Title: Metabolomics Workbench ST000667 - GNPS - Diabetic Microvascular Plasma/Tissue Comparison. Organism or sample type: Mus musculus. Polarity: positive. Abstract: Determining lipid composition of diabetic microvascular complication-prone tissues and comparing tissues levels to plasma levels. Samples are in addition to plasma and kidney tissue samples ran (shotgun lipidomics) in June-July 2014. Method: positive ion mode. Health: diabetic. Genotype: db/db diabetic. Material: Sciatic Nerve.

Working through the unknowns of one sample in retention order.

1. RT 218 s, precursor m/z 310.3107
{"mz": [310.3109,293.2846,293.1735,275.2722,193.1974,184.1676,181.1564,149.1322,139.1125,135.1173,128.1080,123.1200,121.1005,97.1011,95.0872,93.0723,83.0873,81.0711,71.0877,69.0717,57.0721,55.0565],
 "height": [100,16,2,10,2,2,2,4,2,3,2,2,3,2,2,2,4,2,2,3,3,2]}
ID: Tentative composition C20H40NO+.
Peaks:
  310.3109 precursor
  293.2846 C20H37O+
  275.2722 C20H35+
  149.1322 C11H17+
  139.1125 C9H15O+
  135.1173 C10H15+
  128.1080 C7H14NO+
  121.1005 C9H13+
  97.1011 C7H13+
  81.0711 C6H9+

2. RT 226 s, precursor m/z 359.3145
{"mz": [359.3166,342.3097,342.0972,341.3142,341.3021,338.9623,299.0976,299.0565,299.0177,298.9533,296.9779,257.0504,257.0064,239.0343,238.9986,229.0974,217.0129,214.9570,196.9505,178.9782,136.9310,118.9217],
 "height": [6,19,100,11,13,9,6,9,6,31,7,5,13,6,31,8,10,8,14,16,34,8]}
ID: Ion formula C21H43O4+; adduct and structure open. This scan alone may not settle the call. Much of the strong signal is not assigned to this ion.

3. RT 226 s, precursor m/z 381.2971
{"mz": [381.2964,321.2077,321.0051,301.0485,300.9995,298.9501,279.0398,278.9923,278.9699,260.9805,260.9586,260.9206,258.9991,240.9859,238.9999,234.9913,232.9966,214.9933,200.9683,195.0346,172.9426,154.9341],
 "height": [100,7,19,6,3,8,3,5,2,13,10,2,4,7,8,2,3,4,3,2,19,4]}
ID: Tentative composition C21H42NaO4+. Another ion of the same compound would help confirm this.

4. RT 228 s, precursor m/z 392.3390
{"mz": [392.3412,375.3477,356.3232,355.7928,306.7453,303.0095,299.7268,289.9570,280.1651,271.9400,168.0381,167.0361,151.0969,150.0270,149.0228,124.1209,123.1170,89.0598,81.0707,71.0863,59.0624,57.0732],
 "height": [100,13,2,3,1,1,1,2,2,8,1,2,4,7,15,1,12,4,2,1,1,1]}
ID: Small ions: 123.1170 C9H15+, 89.0598 C4H9O2+, 81.0707 C6H9+. Possible markers: 89.0598 (polyethylene glycol unit).

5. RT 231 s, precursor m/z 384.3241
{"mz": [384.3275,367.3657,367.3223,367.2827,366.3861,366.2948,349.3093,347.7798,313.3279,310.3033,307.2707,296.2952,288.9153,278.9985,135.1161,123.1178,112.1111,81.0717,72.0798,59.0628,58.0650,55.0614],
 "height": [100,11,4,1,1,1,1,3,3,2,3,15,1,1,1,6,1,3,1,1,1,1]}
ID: Small ions: 123.1178 C9H15+, 112.1111 C7H14N+, 72.0798 C4H10N+.

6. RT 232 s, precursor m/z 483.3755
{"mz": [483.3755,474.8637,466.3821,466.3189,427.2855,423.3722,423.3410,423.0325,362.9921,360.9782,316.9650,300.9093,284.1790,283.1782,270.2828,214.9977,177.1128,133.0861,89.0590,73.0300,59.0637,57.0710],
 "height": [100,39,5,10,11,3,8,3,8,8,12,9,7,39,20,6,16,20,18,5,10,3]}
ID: Small ions: 89.0590 C4H9O2+, 57.0710 C4H9+. Possible markers: 89.0590 (polyethylene glycol unit).

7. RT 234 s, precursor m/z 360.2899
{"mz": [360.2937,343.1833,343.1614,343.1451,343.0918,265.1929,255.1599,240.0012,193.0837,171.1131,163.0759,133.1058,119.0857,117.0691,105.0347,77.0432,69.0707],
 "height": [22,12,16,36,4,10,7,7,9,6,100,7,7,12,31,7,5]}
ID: A weak lead: FA 22:6 methyl ester, C23H34O2, [M+NH4]+. This scan alone may not settle the call.
Peaks:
  360.2937 precursor
  163.0759 C10H11O2+
  119.0857 C9H11+
  117.0691 C9H9+
  105.0347 C7H5O+
  69.0707 C5H9+

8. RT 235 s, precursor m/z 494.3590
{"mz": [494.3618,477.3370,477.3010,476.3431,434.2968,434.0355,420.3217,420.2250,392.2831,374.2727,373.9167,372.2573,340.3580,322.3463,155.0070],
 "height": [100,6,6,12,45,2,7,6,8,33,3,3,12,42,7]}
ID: Tentative composition C25H53NO6P+. Likely class: Glycerophospholipids. This scan alone may not settle the call.
Peaks:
  494.3618 precursor
  477.3370 C25H50O6P+
  420.3217 C22H47NO4P+
  340.3580 C22H46NO+
  322.3463 C22H44N+

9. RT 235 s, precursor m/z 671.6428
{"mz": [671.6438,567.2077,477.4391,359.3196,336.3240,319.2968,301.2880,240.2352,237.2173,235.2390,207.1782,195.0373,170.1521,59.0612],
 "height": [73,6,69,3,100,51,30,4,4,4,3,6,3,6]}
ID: Tentative composition C44H83N2O2+. Another ion of the same compound would help confirm this.

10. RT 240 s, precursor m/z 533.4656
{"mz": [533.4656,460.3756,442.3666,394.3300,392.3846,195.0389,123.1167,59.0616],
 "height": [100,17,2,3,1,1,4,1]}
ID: Small ions: 123.1167 C9H15+, 59.0616 C2H7N2+.

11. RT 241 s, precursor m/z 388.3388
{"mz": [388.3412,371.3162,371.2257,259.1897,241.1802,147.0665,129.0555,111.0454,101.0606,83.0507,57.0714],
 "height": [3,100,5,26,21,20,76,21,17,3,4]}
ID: [M+NH4]+ of C22H42O4, probably Di(2-ethylhexyl) adipate, CCCCC(CC)COC(=O)CCCCC(=O)OCC(CC)CCCC. Likely class: Fatty Acyls.
Structure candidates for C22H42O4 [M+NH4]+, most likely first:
  Di(2-ethylhexyl) adipate, CCCCC(CC)COC(=O)CCCCC(=O)OCC(CC)CCCC: 74%
  Dioctyl adipate, CCCCCCCCOC(=O)CCCCC(=O)OCCCCCCCC: 7%
  something else: 19%
Peaks:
  388.3412 precursor
  371.3162 C22H43O4+
  259.1897 C14H27O4+ from *OC(=O)CCCCC(=O)OCC(CC)CCCC
  147.0665 C6H11O4+
  129.0555 C6H9O3+
  111.0454 C6H7O2+
  101.0606 C5H9O2+

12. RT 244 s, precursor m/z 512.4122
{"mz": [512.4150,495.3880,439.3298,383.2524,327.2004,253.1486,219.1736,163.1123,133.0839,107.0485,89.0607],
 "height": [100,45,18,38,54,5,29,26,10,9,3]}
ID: Tentatively Dodecylheptaglycol, CCCCCCCCCCCCOCCOCCOCCOCCOCCOCCOCCO or a related isomer (C26H54O8, [M+NH4]+). This scan alone may not settle the call.
Structure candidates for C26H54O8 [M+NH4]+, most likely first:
  Dodecylheptaglycol, CCCCCCCCCCCCOCCOCCOCCOCCOCCOCCOCCO: 53%
  something else: 47%
Peaks:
  512.4150 precursor
  495.3880 C26H55O8+
  439.3298 C22H47O8+
  327.2004 C14H31O8+
  219.1736 C15H23O+
  163.1123 C11H15O+
  107.0485 C7H7O+
  89.0607 C4H9O2+

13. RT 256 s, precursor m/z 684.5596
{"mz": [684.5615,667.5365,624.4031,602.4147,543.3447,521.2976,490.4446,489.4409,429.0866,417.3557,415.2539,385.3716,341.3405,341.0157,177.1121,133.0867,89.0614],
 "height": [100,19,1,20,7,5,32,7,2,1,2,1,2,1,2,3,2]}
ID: Tentative composition C36H78NO10+. This scan alone may not settle the call.
Peaks:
  684.5615 precursor
  667.5365 C36H75O10+
  490.4446 C28H60NO5+
  415.2539 C18H39O10+
  341.3405 C22H45O2+

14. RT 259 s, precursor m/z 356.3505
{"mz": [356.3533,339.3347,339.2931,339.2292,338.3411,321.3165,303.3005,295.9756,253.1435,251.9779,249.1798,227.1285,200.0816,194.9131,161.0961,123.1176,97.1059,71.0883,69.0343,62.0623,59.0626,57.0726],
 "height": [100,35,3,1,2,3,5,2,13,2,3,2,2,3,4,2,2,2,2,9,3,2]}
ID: Tentative composition C22H46NO2+.

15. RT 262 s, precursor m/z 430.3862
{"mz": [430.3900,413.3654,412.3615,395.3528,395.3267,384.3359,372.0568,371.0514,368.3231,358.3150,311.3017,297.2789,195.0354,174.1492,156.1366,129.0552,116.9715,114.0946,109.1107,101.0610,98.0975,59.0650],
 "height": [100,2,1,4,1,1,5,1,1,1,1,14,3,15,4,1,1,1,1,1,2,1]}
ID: Tentative composition C25H52NO4+. This scan alone may not settle the call.
Peaks:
  430.3900 precursor
  413.3654 C25H49O4+
  395.3528 C25H47O3+
  297.2789 C19H37O2+
  174.1492 C9H20NO2+
  101.0610 C5H9O2+
  98.0975 C6H12N+

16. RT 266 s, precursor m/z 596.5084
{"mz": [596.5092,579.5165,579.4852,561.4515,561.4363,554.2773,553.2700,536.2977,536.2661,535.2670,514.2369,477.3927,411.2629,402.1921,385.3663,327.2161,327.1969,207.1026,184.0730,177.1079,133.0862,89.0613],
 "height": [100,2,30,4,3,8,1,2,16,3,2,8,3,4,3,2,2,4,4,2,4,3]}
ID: Ion formula C32H70NO8+; adduct and structure open. This scan alone may not settle the call.

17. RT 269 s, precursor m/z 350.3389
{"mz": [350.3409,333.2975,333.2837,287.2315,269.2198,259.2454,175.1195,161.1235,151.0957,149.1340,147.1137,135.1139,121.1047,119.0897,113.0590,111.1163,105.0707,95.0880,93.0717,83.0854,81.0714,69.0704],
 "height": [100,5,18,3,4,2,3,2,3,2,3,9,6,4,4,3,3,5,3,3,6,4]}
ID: Small ions: 111.1163 C8H15+, 105.0707 C8H9+, 83.0854 C6H11+, 69.0704 C5H9+.

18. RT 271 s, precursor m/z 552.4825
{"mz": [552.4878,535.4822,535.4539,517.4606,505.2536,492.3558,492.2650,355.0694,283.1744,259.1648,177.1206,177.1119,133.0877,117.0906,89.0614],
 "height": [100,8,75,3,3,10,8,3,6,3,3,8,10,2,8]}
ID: Likely formula C30H62O7 ([M+NH4]+, ion C30H66NO7+). This scan alone may not settle the call.
Structure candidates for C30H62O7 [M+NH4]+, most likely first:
  CCCCCCCCCCCCCCCCCCOCCOCCOCCOCCOCCOCCO: 44%
  something else: 56%
Peaks:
  552.4878 precursor
  535.4539 C30H63O7+
  283.1744 C12H27O7+

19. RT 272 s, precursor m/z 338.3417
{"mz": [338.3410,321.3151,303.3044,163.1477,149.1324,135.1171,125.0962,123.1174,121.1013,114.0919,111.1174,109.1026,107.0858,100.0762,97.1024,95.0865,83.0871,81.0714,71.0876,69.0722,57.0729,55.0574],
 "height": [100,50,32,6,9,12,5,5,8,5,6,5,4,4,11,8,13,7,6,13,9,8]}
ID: A weak lead: FA 22:1 amide, C22H43NO, [M+H]+.
Peaks:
  338.3410 precursor
  321.3151 C22H41O+
  303.3044 C22H39+
  163.1477 C12H19+
  149.1324 C11H17+
  135.1171 C10H15+
  125.0962 C8H13O+
  123.1174 C9H15+
  121.1013 C9H13+
  114.0919 C6H12NO+
  111.1174 C8H15+
  109.1026 C8H13+
  107.0858 C8H11+
  100.0762 C5H10NO+
  97.1024 C7H13+
  95.0865 C7H11+

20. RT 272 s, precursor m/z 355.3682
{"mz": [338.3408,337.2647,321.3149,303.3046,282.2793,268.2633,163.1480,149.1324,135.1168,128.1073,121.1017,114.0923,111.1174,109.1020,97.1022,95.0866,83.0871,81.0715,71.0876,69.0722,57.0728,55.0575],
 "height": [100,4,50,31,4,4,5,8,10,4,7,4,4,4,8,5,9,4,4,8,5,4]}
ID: Tentative composition C22H47N2O+.
Peaks:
  338.3408 C22H44NO+
  163.1480 C12H19+
  149.1324 C11H17+
  135.1168 C10H15+
  121.1017 C9H13+
  111.1174 C8H15+
  109.1020 C8H13+
  97.1022 C7H13+
  95.0866 C7H11+

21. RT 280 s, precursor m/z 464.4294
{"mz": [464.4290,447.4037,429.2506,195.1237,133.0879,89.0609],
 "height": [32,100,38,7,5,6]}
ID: Tentatively 2-[2-[2-(2-octadecoxyethoxy)ethoxy]ethoxy]ethanol, CCCCCCCCCCCCCCCCCCOCCOCCOCCOCCO or a related isomer (C26H54O5, [M+NH4]+). Likely class: Organooxygen compounds.
Structure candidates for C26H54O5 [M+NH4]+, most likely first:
  2-[2-[2-(2-octadecoxyethoxy)ethoxy]ethoxy]ethanol, CCCCCCCCCCCCCCCCCCOCCOCCOCCOCCO: 55%
  2-[2-(2-methoxy-3-octadecoxypropoxy)ethoxy]ethanol, CCCCCCCCCCCCCCCCCCOCC(COCCOCCO)OC: 5%
  something else: 40%
Peaks:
  464.4290 precursor
  447.4037 C26H55O5+
  195.1237 C8H19O5+

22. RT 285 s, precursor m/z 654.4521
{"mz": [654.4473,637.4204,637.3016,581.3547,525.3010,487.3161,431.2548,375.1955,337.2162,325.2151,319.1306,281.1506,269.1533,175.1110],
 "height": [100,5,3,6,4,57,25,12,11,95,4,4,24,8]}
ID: Tentatively CC(C)(C)c1ccc(O)c(Cc2cc(C(C)(C)C)cc(Cc3cc(C(C)(C)C)cc(Cc4cc(C(C)(C)C)ccc4O)c3O)c2O)c1 or a related isomer (C43H56O4, [M+NH4]+). Likely class: Benzene and substituted derivatives.
Structure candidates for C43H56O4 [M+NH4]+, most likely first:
  CC(C)(C)c1ccc(O)c(Cc2cc(C(C)(C)C)cc(Cc3cc(C(C)(C)C)cc(Cc4cc(C(C)(C)C)ccc4O)c3O)c2O)c1: 28%
  CC(C)(C)c1cc(Cc2ccc(O)c(C(C)(C)C)c2)c(O)c(Cc2cc(C(C)(C)C)cc(Cc3ccc(O)c(C(C)(C)C)c3)c2O)c1: 6%
  CC(C)(C)c1cc(C(c2ccc(O)c(C(C)(C)C)c2)C(C)(c2ccc(O)c(C(C)(C)C)c2)c2ccc(O)c(C(C)(C)C)c2)ccc1O: 4%
  something else: 62%
Peaks:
  654.4473 precursor
  375.1955 C25H27O3+
  337.2162 C23H29O2+
  325.2151 C22H29O2+
  269.1533 C18H21O2+
  175.1110 C12H15O+
